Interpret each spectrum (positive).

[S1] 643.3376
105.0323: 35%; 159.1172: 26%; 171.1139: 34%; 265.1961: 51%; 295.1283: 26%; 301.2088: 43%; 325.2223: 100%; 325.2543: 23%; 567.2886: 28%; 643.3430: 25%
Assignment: Best ion formula, uncertain: C38H47N2O7+. This ion alone may not settle the call. tR 9.1 min.
Peak assignments: 105.0323 C7H5O+; 301.2088 C15H29N2O4+; 325.2223 C18H31NO4+•

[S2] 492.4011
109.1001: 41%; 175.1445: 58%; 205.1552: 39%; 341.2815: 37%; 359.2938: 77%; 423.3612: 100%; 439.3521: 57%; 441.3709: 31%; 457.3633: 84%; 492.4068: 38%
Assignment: Composition C30H54NO4+; not identified further. tR 9.1 min.

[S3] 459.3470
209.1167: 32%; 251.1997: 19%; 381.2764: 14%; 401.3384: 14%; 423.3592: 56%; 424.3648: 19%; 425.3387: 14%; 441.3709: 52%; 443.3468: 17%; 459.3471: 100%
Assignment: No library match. Formula: undetermined. tR 9.2 min.

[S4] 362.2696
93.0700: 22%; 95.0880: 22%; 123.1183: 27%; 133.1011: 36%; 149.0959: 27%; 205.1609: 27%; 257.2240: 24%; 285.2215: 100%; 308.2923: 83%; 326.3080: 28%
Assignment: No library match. Formula: undetermined. Fragments with one fitting formula: 93.0700 C7H9+. tR 8.7 min.

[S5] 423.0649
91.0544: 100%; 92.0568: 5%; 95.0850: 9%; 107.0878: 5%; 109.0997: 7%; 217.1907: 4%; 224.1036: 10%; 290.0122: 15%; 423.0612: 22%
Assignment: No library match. Formula: undetermined. Fragments with one fitting formula: 109.0997 C8H13+, 95.0850 C7H11+, 91.0544 C7H7+. Commonly read as 91.0544 (benzyl or tropylium), though other structures fit. tR 9.1 min.

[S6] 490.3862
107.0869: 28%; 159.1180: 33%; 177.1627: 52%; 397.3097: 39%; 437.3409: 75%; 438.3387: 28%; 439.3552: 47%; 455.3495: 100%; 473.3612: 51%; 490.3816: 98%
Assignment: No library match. Formula: undetermined. tR 9.0 min.

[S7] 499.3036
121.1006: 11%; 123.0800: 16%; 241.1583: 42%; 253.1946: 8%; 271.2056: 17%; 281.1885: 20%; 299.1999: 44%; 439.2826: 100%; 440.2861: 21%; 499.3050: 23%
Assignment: Tentatively Euphohelioscopin A, CCCC=CC=CC(=O)OC1CC2C(C=C(C)C(=O)C3(OC(C)=O)CC(C)C(O)C3C=C1C)C2(C)C or a related isomer (C30H42O6, [M+H]+). Class: Prenol lipids. tR 8.7 min.
Peak assignments: 123.0800 C8H11O+; 281.1885 C20H25O+; 299.1999 C20H27O2+; 439.2826 C28H39O4+; 499.3050 C30H43O6+ precursor
Chance of each structure for C30H42O6 [M+H]+: Euphohelioscopin A, CCCC=CC=CC(=O)OC1CC2C(C=C(C)C(=O)C3(OC(C)=O)CC(C)C(O)C3C=C1C)C2(C)C (0.35); none of these (0.65)

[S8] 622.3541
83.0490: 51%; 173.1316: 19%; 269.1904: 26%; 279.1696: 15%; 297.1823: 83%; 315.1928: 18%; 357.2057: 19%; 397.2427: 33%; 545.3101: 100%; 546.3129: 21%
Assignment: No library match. Formula: undetermined. Fragments with one fitting formula: 173.1316 C13H17+, 83.0490 C5H7O+. tR 8.9 min.

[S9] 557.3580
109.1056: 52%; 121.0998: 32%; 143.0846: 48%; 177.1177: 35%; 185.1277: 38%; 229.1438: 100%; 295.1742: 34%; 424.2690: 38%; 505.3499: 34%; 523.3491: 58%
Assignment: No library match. Formula: undetermined. Fragments with one fitting formula: 143.0846 C11H11+. tR 8.8 min.

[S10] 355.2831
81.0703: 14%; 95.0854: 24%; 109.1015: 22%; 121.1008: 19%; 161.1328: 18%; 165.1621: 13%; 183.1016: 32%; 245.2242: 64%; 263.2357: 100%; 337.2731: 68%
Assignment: Best ion formula, uncertain: C21H39O4+. The call may need more than this one scan. tR 9.1 min.
Peak assignments: 95.0854 C7H11+; 165.1621 C12H21+; 245.2242 C18H29+; 263.2357 C18H31O+

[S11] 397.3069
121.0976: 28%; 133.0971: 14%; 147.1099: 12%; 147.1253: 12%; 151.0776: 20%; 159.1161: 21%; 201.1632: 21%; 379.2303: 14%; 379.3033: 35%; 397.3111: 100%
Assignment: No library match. Formula: undetermined. Fragments with one fitting formula: 159.1161 C12H15+. tR 9.0 min.

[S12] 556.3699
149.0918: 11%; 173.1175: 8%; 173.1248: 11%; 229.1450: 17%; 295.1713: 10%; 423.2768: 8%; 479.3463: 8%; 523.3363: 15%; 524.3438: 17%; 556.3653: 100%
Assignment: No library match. Formula: undetermined. tR 8.9 min.

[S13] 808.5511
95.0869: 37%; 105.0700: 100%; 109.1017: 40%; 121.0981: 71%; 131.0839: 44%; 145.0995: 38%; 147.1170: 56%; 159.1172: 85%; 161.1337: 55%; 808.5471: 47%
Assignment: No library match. Formula: undetermined. Fragments with one fitting formula: 145.0995 C11H13+, 131.0839 C10H11+. tR 8.8 min.

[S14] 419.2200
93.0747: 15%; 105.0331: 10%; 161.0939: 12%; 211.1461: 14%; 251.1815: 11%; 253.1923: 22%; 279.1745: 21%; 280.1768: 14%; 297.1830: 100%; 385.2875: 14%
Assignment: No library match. Formula: undetermined. tR 9.1 min.

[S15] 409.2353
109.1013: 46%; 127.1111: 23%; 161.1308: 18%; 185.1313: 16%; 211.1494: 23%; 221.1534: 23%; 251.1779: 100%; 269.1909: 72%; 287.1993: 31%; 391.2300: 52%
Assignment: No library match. Formula: undetermined. Fragments with one fitting formula: 127.1111 C8H15O+. tR 8.9 min.

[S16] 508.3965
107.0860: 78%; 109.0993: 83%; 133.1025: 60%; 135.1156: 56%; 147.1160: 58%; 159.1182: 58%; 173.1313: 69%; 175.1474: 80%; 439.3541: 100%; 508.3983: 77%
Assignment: Composition C30H54NO5+; not identified further. tR 8.7 min.
Peak assignments: 109.0993 C8H13+; 173.1313 C13H17+; 175.1474 C13H19+; 508.3983 C30H54NO5+ precursor

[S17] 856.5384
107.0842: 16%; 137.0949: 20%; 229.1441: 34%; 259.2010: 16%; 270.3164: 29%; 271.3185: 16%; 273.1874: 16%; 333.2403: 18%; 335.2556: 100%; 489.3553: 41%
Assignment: Best ion formula, uncertain: C45H78NO14+. tR 9.1 min.
Peak assignments: 107.0842 C8H11+; 137.0949 C9H13O+; 229.1441 C15H19NO+•; 333.2403 C21H33O3+; 335.2556 C21H35O3+; 489.3553 C30H49O5+

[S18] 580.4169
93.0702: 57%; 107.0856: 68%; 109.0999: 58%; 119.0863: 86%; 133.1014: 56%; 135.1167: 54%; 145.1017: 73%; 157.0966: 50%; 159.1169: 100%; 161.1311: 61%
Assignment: Best ion formula, uncertain: C33H58NO7+. tR 8.8 min.

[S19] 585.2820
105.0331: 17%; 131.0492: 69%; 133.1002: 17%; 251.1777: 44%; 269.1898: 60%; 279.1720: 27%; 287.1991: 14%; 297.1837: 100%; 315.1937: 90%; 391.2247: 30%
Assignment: Likely formula C36H40O7 ([M+H]+, ion C36H41O7+). Class: Prenol lipids. tR 8.8 min.
Peak assignments: 105.0331 C7H5O+; 251.1777 C19H23+; 279.1720 C20H23O+; 287.1991 C19H27O2+; 297.1837 C20H25O2+; 315.1937 C20H27O3+; 391.2247 C26H31O3+

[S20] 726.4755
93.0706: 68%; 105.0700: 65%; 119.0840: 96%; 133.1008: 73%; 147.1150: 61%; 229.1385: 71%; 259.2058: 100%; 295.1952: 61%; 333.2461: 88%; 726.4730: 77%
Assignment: Best ion formula, uncertain: C39H68NO11+. tR 9.0 min.

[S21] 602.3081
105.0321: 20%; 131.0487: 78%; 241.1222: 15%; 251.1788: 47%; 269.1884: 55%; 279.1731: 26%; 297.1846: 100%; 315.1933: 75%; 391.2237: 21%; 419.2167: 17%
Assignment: Likely formula C36H40O7 ([M+NH4]+, ion C36H44NO7+). tR 8.8 min.
Peak assignments: 105.0321 C7H5O+; 131.0487 C9H7O+; 251.1788 C19H23+; 269.1884 C19H25O+; 279.1731 C20H23O+; 315.1933 C20H27O3+; 391.2237 C26H31O3+; 419.2167 C27H31O4+
Chance of each structure for C36H40O7 [M+NH4]+: latilagascene D, CC1=CC2C(CCC3(C)OC3C3C(O)C(COC(=O)c4ccccc4)CC3(OC(=O)C=Cc3ccccc3)C1=O)C2(C)C (0.29); none of these (0.71)

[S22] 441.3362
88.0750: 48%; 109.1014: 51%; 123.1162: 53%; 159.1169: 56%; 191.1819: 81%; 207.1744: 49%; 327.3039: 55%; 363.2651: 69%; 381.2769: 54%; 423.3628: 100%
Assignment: Best ion formula, uncertain: C29H45O3+. tR 9.1 min.

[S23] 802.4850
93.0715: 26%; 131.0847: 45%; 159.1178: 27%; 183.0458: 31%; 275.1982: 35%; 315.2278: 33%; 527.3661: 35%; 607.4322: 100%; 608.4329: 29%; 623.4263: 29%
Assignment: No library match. Formula: undetermined. Fragments with one fitting formula: 131.0847 C10H11+. tR 8.7 min.

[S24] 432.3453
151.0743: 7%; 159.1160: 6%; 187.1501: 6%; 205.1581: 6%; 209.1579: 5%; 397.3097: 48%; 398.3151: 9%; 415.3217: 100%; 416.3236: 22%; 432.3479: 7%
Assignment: Best ion formula, uncertain: C27H46NO3+. This ion alone may not settle the call. tR 8.9 min.

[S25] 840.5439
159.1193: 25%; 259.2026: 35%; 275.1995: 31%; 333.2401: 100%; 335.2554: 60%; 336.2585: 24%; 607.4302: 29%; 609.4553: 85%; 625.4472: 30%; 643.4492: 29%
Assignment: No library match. Formula: undetermined. tR 9.0 min.

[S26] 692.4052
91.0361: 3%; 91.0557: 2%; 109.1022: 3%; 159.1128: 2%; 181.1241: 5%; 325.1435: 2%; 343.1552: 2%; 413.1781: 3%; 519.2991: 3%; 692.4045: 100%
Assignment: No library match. Formula: undetermined. tR 9.0 min.

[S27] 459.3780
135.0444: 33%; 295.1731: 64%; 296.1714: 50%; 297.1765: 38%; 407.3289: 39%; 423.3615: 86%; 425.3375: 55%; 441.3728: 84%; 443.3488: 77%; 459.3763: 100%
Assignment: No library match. Formula: undetermined. tR 8.8 min.

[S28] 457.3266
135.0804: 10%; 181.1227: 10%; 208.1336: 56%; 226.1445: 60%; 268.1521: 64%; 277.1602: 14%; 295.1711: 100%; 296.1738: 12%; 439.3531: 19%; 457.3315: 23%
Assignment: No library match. Formula: undetermined. tR 8.8 min.

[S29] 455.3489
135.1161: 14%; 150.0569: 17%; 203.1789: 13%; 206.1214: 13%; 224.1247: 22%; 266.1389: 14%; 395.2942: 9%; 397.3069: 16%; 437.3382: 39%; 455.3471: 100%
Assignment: Best ion formula, uncertain: C30H47O3+. tR 8.9 min.

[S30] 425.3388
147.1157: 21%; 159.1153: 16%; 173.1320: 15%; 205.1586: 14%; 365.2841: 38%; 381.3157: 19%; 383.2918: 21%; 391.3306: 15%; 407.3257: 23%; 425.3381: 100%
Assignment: Composition C29H45O2+; not identified further. tR 8.9 min.

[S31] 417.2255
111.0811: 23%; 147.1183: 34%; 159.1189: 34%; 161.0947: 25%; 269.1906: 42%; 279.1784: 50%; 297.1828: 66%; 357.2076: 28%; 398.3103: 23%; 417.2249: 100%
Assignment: Composition C24H33O6+; not identified further. tR 8.9 min.

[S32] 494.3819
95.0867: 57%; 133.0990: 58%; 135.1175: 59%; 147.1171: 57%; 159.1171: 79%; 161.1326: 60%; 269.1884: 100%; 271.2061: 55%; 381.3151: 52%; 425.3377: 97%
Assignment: Composition C29H52NO5+; not identified further. tR 9.0 min.

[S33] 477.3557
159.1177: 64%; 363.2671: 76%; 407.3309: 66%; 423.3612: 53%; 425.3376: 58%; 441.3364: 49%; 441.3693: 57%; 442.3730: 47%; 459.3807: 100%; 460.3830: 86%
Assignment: Best ion formula, uncertain: C29H49O5+. tR 8.9 min.

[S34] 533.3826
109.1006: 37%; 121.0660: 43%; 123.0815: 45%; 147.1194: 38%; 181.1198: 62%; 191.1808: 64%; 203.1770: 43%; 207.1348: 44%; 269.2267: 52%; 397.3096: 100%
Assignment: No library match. Formula: undetermined. Fragments with one fitting formula: 109.1006 C8H13+. tR 9.0 min.

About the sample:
Organism: Euphorbia lagascae
Acquired on: maXis
Study design: Pooled ethyl acetate extracts of 43 Euphorbia species from a botanical garden greenhouse were profiled by LC-MS/MS to compare specialized metabolite diversity across species and subgeneric clades. The design is a species survey with one pooled extract per species.
Run details: extract: ethyl acetate then acetonitrile; method: LC-MS/MS reverse phase C18, ESI positive, qTOF maXis II; setting: botanical garden greenhouse; material: whole plant, pooled specimens
Project: Metabolomic profiles of 43 Euphorbia species
MassIVE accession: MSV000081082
